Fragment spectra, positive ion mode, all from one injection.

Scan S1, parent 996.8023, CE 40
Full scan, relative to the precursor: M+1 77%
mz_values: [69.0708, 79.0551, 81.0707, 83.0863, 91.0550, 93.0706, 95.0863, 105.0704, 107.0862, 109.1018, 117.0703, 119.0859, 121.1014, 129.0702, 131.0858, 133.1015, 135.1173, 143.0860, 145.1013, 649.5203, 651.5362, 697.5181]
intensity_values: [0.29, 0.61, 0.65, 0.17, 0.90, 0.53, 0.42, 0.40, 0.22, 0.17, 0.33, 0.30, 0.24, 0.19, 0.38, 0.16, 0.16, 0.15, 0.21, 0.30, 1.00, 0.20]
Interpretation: Composition C65H106NO6+; not identified further. Class: Glycerolipids. Confidence 1.00. It comes off at 588 s.
Peak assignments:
- 145.1013 = C11H13+
- 143.0860 = C11H11+
- 135.1173 = C10H15+
- 133.1015 = C10H13+
- 131.0858 = C10H11+
- 129.0702 = C10H9+
- 121.1014 = C9H13+
- 119.0859 = C9H11+
- 117.0703 = C9H9+
- 109.1018 = C8H13+
- 107.0862 = C8H11+
- 105.0704 = C8H9+
- 95.0863 = C7H11+
- 93.0706 = C7H9+
- 91.0550 = C7H7+
- 83.0863 = C6H11+
- 81.0707 = C6H9+
- 79.0551 = C6H7+
- 69.0708 = C5H9+

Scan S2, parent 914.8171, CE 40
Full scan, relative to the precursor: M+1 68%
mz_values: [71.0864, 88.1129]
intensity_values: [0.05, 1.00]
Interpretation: Tentative composition C58H108NO6+. Class: Glycerolipids. Confidence 0.88. It comes off at 588 s.
Peak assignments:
- 71.0864 = C5H11+

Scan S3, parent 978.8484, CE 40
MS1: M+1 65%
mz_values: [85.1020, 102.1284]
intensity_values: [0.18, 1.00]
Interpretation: Tentative composition C63H112NO6+. Confidence 0.84. It comes off at 589 s.
Peak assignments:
- 85.1020 = C6H13+

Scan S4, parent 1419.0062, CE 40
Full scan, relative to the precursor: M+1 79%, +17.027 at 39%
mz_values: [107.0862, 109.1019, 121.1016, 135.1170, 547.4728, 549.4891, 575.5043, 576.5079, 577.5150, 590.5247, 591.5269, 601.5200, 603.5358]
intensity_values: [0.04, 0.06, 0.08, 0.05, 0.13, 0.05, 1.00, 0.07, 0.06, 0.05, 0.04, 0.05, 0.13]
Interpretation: Composition C77H146NO17P2+; not identified further. Much of the strong signal is not assigned to this ion. It comes off at 589 s.

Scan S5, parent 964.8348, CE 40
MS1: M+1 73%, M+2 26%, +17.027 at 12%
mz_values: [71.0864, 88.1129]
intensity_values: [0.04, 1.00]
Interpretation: Tentative composition C62H110NO6+. Confidence 0.72. It comes off at 589 s.
Peak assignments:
- 71.0864 = C5H11+

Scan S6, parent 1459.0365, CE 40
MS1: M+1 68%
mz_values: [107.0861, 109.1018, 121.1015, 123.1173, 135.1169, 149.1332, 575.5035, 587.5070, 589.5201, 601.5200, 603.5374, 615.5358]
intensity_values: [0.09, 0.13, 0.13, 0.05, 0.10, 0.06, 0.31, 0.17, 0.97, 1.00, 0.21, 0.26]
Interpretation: Fragments with one fitting formula: 149.1332 C11H17+, 121.1015 C9H13+, 109.1018 C8H13+, 107.0861 C8H11+. It comes off at 590 s.

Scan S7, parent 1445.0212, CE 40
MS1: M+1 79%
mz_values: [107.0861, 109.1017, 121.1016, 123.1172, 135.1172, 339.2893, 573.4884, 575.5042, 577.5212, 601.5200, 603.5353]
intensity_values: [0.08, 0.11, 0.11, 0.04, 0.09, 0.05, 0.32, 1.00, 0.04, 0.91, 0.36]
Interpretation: Composition C79H148NO17P2+; not identified further. Much of the strong signal is not assigned to this ion. It comes off at 590 s.

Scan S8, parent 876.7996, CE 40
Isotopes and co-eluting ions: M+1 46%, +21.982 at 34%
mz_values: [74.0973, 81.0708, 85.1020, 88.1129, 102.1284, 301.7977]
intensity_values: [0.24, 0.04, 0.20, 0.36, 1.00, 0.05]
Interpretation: Tentative composition C55H106NO6+. Class: Glycerolipids. Confidence 0.85. It comes off at 590 s.
Peak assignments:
- 85.1020 = C6H13+
- 81.0708 = C6H9+

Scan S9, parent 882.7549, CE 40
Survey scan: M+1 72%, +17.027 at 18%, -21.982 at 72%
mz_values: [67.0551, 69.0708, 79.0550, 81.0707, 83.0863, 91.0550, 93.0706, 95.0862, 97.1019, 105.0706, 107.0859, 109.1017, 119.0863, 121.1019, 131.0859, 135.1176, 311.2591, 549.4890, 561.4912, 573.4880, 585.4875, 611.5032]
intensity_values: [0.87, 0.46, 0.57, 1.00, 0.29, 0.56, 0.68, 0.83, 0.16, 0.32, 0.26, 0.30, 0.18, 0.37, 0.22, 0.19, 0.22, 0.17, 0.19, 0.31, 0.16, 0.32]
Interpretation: Tentative composition C56H100NO6+. It comes off at 590 s.
Peak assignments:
- 561.4912 = C36H65O4+
- 311.2591 = C19H35O3+
- 135.1176 = C10H15+
- 131.0859 = C10H11+
- 121.1019 = C9H13+
- 119.0863 = C9H11+
- 109.1017 = C8H13+
- 107.0859 = C8H11+
- 105.0706 = C8H9+
- 97.1019 = C7H13+
- 95.0862 = C7H11+
- 93.0706 = C7H9+
- 91.0550 = C7H7+
- 83.0863 = C6H11+
- 81.0707 = C6H9+
- 79.0550 = C6H7+
- 69.0708 = C5H9+
- 67.0551 = C5H7+

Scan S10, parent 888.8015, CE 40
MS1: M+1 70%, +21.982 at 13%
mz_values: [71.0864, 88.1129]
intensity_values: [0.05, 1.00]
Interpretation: Tentative composition C56H106NO6+. Class: Glycerolipids. Confidence 0.83. It comes off at 590 s.
Peak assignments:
- 71.0864 = C5H11+

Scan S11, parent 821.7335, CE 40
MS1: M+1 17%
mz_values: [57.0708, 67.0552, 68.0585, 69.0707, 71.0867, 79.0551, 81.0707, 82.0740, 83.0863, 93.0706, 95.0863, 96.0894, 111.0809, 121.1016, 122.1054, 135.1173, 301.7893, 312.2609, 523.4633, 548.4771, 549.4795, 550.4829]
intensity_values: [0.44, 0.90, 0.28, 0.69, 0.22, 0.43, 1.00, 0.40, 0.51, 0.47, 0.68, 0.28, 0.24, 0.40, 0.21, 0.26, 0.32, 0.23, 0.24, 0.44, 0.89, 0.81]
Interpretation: Tentative composition C50H97N2O6+. This ion alone may not settle the call. Confidence 0.84. It comes off at 590 s.
Peak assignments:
- 549.4795 = C34H63NO4+•
- 135.1173 = C10H15+
- 121.1016 = C9H13+
- 111.0809 = C7H11O+
- 95.0863 = C7H11+
- 93.0706 = C7H9+
- 83.0863 = C6H11+
- 81.0707 = C6H9+
- 79.0551 = C6H7+
- 71.0867 = C5H11+
- 69.0707 = C5H9+
- 67.0552 = C5H7+
- 57.0708 = C4H9+

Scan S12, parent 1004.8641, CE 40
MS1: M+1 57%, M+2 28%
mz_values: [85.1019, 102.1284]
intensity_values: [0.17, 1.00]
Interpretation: Tentative composition C65H114NO6+. Class: Glycerolipids. Confidence 0.80. It comes off at 590 s.
Peak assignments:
- 85.1019 = C6H13+

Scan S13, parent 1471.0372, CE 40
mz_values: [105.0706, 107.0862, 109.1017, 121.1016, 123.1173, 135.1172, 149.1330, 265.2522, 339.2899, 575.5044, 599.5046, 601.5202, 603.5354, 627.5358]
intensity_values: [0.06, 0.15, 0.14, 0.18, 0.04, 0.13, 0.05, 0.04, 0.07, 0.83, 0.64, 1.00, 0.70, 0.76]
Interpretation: Composition C81H150NO17P2+; not identified further. Much of the strong signal is not assigned to this ion. It comes off at 591 s.

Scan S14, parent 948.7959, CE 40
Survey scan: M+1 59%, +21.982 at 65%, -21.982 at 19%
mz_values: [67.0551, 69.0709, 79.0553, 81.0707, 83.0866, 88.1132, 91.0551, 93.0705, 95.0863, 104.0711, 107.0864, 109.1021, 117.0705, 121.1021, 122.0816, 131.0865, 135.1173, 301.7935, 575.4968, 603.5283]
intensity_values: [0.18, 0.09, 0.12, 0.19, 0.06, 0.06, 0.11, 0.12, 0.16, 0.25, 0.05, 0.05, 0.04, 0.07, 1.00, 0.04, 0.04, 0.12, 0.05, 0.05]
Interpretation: Fragments with one fitting formula: 122.0816 C4H12NO3+, 121.1021 C9H13+, 104.0711 C4H10NO2+, 95.0863 C7H11+, 93.0705 C7H9+, 91.0551 C7H7+, 81.0707 C6H9+, 67.0551 C5H7+. It comes off at 592 s.

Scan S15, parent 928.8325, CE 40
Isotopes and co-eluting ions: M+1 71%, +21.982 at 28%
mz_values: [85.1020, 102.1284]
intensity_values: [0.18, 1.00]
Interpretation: Tentative composition C59H110NO6+. Confidence 0.88. It comes off at 592 s.
Peak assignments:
- 85.1020 = C6H13+

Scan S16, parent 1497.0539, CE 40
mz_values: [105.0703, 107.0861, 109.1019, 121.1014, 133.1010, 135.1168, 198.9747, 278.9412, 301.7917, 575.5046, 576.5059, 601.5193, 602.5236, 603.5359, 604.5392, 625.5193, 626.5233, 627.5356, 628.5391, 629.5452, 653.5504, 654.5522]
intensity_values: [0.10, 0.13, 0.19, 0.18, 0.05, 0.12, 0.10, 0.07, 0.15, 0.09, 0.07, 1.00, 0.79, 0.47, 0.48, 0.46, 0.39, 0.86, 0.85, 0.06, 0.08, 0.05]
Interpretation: Tentative composition C83H152NO17P2+. Much of the strong signal is not assigned to this ion. It comes off at 593 s.

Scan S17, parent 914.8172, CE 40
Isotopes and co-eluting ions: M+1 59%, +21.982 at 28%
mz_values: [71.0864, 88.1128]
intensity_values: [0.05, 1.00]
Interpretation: Tentative composition C58H108NO6+. Class: Glycerolipids. Confidence 0.88. It comes off at 593 s.
Peak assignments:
- 71.0864 = C5H11+

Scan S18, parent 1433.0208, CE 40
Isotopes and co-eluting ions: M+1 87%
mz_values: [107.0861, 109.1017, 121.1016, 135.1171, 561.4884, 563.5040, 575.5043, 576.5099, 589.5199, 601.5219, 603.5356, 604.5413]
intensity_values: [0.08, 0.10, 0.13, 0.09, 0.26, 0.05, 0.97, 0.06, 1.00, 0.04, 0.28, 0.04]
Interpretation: Fragments with one fitting formula: 121.1016 C9H13+, 109.1017 C8H13+, 107.0861 C8H11+. It comes off at 593 s.

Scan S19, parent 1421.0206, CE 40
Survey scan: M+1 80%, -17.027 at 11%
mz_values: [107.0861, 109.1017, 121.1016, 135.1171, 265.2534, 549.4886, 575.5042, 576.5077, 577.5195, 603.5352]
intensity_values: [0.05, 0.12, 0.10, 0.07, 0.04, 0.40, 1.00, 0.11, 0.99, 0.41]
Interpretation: Composition C77H148NO17P2+; not identified further. Much of the strong signal is not assigned to this ion. It comes off at 594 s.

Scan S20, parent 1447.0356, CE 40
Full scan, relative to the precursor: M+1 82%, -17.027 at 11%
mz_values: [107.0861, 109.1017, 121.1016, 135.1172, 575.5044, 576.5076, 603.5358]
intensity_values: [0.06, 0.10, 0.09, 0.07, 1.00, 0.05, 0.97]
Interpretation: Composition C79H150NO17P2+; not identified further. Much of the strong signal is not assigned to this ion. It comes off at 594 s.

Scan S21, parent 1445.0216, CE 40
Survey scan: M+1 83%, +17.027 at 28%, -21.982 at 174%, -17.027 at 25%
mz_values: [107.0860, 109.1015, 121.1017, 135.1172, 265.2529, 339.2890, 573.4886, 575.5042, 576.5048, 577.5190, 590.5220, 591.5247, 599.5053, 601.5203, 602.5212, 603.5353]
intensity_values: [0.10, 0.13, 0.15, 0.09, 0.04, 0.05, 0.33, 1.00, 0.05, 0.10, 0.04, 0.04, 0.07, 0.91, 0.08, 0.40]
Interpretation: Composition C79H148NO17P2+; not identified further. Much of the strong signal is not assigned to this ion. It comes off at 595 s.

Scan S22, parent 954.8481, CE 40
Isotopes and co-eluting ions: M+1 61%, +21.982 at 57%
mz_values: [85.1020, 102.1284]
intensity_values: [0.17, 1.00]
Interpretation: Tentative composition C61H112NO6+. Confidence 0.77. It comes off at 595 s.
Peak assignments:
- 85.1020 = C6H13+

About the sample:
Organism: Homo sapiens; Rickettsia parkeri
MS platform: Thermo Q Exactive HF hybrid Orbitrap
Treatment: Rickettsia parkeri infection
Strain: A549
Time: 4 days
Material: A549 cells
Project: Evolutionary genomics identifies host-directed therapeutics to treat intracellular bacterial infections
